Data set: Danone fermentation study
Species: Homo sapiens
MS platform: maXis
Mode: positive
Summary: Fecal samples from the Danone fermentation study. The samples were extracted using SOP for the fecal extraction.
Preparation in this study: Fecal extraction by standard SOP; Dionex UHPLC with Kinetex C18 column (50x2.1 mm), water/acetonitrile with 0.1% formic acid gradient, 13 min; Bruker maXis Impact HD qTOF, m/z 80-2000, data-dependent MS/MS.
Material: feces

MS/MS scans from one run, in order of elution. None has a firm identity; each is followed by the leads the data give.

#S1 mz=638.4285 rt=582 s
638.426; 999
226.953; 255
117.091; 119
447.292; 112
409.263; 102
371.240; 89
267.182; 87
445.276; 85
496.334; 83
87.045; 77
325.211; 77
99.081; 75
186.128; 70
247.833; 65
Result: Low-mass fragments fit 117.091 C6H13O2+, 99.081 C6H11O+.

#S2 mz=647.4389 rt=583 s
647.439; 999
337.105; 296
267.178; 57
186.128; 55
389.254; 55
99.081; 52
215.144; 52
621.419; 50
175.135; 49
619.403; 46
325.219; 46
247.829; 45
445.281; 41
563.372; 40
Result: Low-mass fragments fit 99.081 C6H11O+.

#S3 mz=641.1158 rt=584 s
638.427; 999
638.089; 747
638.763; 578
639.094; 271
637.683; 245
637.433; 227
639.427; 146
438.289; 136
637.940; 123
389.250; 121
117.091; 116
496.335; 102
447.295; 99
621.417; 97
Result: Best ion formula, uncertain: C30H25O16+. This scan alone may not settle the call. Some main peaks are unassigned, so the spectrum may be mixed.

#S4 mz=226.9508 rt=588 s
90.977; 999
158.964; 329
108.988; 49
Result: Reads as inorganic or metal-containing ion. Confidence 0.80.

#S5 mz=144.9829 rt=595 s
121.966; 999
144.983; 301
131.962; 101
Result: Reads as inorganic or metal-containing ion. Confidence 0.80.

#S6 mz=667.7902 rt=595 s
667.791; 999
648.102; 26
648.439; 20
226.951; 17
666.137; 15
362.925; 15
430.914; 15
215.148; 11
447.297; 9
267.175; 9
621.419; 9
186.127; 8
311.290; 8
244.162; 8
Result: Reads as inorganic or metal-containing ion. This scan alone may not settle the call. Confidence 0.78.

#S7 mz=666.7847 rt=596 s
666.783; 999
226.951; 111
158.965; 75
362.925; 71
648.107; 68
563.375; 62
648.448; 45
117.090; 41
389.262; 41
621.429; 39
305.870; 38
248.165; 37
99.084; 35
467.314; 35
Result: Reads as inorganic or metal-containing ion. This scan alone may not settle the call. Confidence 0.78.

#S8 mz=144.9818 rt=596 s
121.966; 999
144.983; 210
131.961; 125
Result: Reads as inorganic or metal-containing ion. Confidence 0.80.

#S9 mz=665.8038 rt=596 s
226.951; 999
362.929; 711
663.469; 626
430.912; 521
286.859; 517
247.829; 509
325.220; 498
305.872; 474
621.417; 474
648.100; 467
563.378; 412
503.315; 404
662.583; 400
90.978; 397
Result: Reads as inorganic or metal-containing ion. This scan alone may not settle the call. Confidence 0.78.

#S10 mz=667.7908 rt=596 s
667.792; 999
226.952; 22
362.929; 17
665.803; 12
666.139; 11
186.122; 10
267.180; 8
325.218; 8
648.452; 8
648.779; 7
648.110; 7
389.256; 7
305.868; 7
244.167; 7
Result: Reads as inorganic or metal-containing ion. This scan alone may not settle the call. Confidence 0.78.

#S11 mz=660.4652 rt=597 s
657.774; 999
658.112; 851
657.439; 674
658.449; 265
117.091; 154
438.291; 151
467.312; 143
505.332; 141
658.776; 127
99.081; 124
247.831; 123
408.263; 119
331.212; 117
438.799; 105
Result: Low-mass fragments fit 117.091 C6H13O2+, 99.081 C6H11O+.

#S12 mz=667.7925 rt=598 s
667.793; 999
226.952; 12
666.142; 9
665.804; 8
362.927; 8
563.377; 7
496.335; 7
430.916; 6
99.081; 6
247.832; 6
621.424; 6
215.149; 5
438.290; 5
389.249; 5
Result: Reads as inorganic or metal-containing ion. This scan alone may not settle the call. Confidence 0.78.

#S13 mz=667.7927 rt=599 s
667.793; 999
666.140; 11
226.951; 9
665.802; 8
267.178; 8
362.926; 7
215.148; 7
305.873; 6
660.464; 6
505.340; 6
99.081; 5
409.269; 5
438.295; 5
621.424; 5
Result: Reads as inorganic or metal-containing ion. This scan alone may not settle the call. Confidence 0.78.

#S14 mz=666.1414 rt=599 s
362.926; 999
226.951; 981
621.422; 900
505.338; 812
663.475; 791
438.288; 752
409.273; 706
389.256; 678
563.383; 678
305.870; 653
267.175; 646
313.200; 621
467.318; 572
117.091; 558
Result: Reads as inorganic or metal-containing ion. This scan alone may not settle the call. Confidence 0.77.

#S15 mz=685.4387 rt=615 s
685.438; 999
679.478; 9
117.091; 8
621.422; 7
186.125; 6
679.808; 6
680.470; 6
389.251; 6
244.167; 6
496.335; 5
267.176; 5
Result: Best ion formula, uncertain: C42H63NaO4P+. This ion alone may not settle the call.

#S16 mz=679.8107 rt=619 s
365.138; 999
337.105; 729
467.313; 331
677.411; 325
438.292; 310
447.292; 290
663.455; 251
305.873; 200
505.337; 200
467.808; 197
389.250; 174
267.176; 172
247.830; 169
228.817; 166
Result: Unassigned.

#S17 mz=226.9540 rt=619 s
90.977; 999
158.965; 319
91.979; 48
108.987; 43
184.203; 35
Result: Likely salt cluster ion: C3HO4F3Na3+. Confidence 0.97.

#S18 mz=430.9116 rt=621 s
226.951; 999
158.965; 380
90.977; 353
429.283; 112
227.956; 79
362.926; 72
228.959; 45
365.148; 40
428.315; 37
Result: Reads as inorganic or metal-containing ion. Confidence 0.80.

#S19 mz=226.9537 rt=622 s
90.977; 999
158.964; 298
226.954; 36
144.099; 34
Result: Likely salt cluster ion: C3HO4F3Na3+. Confidence 0.97.

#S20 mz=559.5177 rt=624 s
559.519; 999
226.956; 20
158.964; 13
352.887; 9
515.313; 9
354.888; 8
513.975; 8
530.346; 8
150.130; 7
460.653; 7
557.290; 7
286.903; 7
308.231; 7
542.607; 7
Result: Best ion formula, uncertain: C34H68N2NaO2+. This ion alone may not settle the call.

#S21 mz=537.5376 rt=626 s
282.280; 999 "C18H36NO+"
537.536; 509 "C34H69N2O2+ (precursor)"
299.307; 182
283.283; 146
281.298; 135
444.378; 52
185.135; 44
209.139; 40
300.311; 36
145.098; 31
Result: [M+H]+ of C34H68N2O2; a weak lead is N-[2-(hexadecanoylamino)ethyl]hexadecanamide, CCCCCCCCCCCCCCCC(=O)NCCNC(=O)CCCCCCCCCCCCCCC or something close to it. Confidence 0.69.
Possible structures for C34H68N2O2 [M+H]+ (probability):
N-[2-(hexadecanoylamino)ethyl]hexadecanamide, CCCCCCCCCCCCCCCC(=O)NCCNC(=O)CCCCCCCCCCCCCCC (0.69)
other (0.31)

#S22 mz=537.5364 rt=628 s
282.279; 999 "C18H36NO+"
537.533; 500 "C34H69N2O2+ (precursor)"
299.304; 169 "C18H39N2O+"
283.283; 160
281.296; 149 "C18H37N2+"
183.114; 49
200.953; 44
119.087; 42
300.309; 41
157.102; 41
Result: [M+H]+ of C34H68N2O2; a weak lead is N-[2-(hexadecanoylamino)ethyl]hexadecanamide, CCCCCCCCCCCCCCCC(=O)NCCNC(=O)CCCCCCCCCCCCCCC or something close to it. This scan alone may not settle the call. Confidence 0.70.
Possible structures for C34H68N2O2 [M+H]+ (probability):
N-[2-(hexadecanoylamino)ethyl]hexadecanamide, CCCCCCCCCCCCCCCC(=O)NCCNC(=O)CCCCCCCCCCCCCCC (0.70)
other (0.30)

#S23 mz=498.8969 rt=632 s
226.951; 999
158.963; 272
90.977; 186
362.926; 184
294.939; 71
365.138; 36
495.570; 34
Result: Reads as inorganic or metal-containing ion. Confidence 0.80.

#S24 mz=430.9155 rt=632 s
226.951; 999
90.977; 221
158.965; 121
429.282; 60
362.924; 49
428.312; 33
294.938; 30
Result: Reads as inorganic or metal-containing ion. Confidence 0.80.

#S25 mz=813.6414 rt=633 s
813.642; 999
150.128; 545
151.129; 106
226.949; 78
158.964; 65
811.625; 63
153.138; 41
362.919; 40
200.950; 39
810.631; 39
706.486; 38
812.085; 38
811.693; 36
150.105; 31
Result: Low-mass fragments fit 153.138 C9H17N2+, 150.128 C10H16N+.

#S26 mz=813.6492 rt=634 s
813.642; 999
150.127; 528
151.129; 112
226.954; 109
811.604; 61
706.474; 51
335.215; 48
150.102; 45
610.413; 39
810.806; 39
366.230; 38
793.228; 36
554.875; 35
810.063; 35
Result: Low-mass fragments fit 150.127 C10H16N+, 150.102 C8H12N3+.

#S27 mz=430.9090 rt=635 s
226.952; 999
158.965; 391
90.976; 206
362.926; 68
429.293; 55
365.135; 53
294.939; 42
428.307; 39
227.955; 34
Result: Reads as inorganic or metal-containing ion. Confidence 0.80.

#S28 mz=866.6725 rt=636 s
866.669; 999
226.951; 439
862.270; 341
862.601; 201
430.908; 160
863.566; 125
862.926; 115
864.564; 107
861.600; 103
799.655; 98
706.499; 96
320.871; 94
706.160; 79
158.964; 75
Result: Best ion formula, uncertain: C48H93NNaO10+. This ion alone may not settle the call. Some main peaks are unassigned, so the spectrum may be mixed.

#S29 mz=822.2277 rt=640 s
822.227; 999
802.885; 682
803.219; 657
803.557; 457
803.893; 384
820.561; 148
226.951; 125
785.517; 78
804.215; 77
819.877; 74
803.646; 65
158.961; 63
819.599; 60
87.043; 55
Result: Precursor loses H2O to 804.215. Low-mass fragments fit 87.043 C4H7O2+.
